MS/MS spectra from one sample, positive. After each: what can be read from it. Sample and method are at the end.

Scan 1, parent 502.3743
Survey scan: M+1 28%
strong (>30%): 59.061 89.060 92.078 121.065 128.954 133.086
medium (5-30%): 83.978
Tentative composition C27H52NO7+. Much of the strong signal is not assigned to this ion. Eluted at 383 s. CE 30.

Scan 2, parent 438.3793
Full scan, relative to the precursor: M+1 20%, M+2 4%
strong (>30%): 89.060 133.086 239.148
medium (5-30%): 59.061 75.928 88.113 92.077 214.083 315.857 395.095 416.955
[M+NH4]+ of C23H48O6; a weak lead is 2-[2-[2-[2-(2-tridecoxyethoxy)ethoxy]ethoxy]ethoxy]ethanol, CCCCCCCCCCCCCOCCOCCOCCOCCOCCO or something close to it. Likely class: Organooxygen compounds. Confidence 0.50. Eluted at 384 s. CE 30.
Chance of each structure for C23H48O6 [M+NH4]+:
- 2-[2-[2-[2-(2-tridecoxyethoxy)ethoxy]ethoxy]ethoxy]ethanol, CCCCCCCCCCCCCOCCOCCOCCOCCOCCO: 0.36
- something else: 0.64

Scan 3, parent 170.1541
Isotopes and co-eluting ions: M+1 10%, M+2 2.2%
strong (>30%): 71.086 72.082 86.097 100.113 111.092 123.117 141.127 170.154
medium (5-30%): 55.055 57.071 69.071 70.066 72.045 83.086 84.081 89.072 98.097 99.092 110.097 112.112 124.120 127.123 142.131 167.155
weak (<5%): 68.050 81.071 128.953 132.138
C10H20NO+; most likely C10H19NO as [M+H]+. No structure assigned. Confidence 0.84. Eluted at 384 s. CE 30.
Assigned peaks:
- 55.055 = C4H7+
- 57.071 = C4H9+
- 68.050 = C4H6N+
- 69.071 = C5H9+
- 70.066 = C4H8N+
- 71.086 = C5H11+ (C5H9NO lost)
- 72.045 = C3H6NO+ (C7H14 lost)
- 72.082 = C4H10N+ (C6H10O lost)
- 81.071 = C6H9+ (C4H11NO lost)
- 83.086 = C6H11+ (C4H9NO lost)
- 84.081 = C5H10N+ (C5H10O lost)
- 86.097 = C5H12N+ (C5H8O lost)
- 98.097 = C6H12N+ (C4H8O lost)
- 100.113 = C6H14N+ (C4H6O lost)
- 110.097 = C7H12N+ (C3H8O lost)
- 112.112 = C7H14N+ (C3H6O lost)
- 123.117 = C9H15+ (CH5NO lost)
- 132.138 = C7H18NO+ (C3H2 lost)
- 141.127 = C9H17O+ (CH3N lost)
- 170.154 = C10H20NO+ precursor

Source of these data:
Source: Homo sapiens
Acquired on: Thermo Q Exactive Orbitrap
Genotype: IFITM3 overexpression
Strain: K562
Material: cultured cells
Sample: chromatography: Reversed phase; ACQUITY UPLC HSS T3 (150 x 2.1mm,1.8um); group: K562 Oe-IFITM3
Data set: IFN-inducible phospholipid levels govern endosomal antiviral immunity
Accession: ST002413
